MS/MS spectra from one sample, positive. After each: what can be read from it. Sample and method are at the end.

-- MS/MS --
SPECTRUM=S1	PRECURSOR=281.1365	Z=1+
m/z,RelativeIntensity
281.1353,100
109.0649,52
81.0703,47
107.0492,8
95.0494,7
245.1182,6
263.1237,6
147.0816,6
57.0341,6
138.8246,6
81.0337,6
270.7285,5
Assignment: Tentative composition C13H22NaO5+. Another ion of the same compound would help confirm this. (p = 0.66). RT = 3.4 min.
Peak assignments: 281.1353 = precursor; 147.0816 = C10H11O+ loss of C3H11NaO4; 109.0649 = C7H9O+ loss of C6H13NaO4; 107.0492 = C7H7O+ loss of C6H15NaO4; 95.0494 = C6H7O+ loss of C7H15NaO4; 81.0703 = C6H9+; 81.0337 = C5H5O+; 57.0341 = C3H5O+

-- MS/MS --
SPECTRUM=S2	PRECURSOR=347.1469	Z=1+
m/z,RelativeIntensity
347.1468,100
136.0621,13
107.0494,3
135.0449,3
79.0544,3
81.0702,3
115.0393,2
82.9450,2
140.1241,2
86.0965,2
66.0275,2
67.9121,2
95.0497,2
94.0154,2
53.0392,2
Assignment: Small ions: 136.0621 C5H6N5+, 115.0393 C5H7O3+, 107.0494 C7H7O+, 95.0497 C6H7O+, 86.0965 C5H12N+, 81.0702 C6H9+, 79.0544 C6H7+, 53.0392 C4H5+. Possible markers: 136.0621 (protonated adenine). Formula candidates: C15H19N6O4+ (76% of fragment height). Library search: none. RT = 3.4 min

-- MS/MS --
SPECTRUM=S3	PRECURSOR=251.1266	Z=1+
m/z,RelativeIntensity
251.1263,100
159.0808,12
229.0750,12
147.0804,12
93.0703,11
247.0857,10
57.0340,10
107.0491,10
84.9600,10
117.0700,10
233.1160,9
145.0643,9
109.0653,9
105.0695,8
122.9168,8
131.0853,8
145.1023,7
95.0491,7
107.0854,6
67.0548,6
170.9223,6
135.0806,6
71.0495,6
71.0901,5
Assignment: Tentative composition C12H20NaO4+. This spectrum alone may not be enough to confirm it. (p = 0.65). RT = 3.4 min.
Peak assignments: 251.1263 = precursor; 233.1160 = C12H18NaO3+ loss of H2O; 159.0808 = C11H11O+ loss of CH9NaO3; 147.0804 = C10H11O+ loss of C2H9NaO3; 145.1023 = C11H13+ loss of CH7NaO4; 145.0643 = C10H9O+ loss of C2H11NaO3; 135.0806 = C9H11O+ loss of C3H9NaO3; 131.0853 = C10H11+ loss of C2H9NaO4; 117.0700 = C9H9+ loss of C3H11NaO4; 109.0653 = C7H9O+ loss of C5H11NaO3; 107.0854 = C8H11+ loss of C4H9NaO4; 107.0491 = C7H7O+ loss of C5H13NaO3; 105.0695 = C8H9+ loss of C4H11NaO4; 95.0491 = C6H7O+ loss of C6H13NaO3; 93.0703 = C7H9+ loss of C5H11NaO4; 71.0495 = C4H7O+ loss of C8H13NaO3; 67.0548 = C5H7+ loss of C7H13NaO4; 57.0340 = C3H5O+ loss of C9H15NaO3

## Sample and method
Sample origin: Mus musculus
Acquired on: Q Exactive
Preparation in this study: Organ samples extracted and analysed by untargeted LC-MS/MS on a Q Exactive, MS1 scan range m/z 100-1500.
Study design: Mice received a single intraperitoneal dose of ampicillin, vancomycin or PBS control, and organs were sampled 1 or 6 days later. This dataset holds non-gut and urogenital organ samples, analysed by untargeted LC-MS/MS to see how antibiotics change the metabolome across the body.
Material: heart
Sex: female
Project: ABX 3D Mouse Plates 22-28
Repository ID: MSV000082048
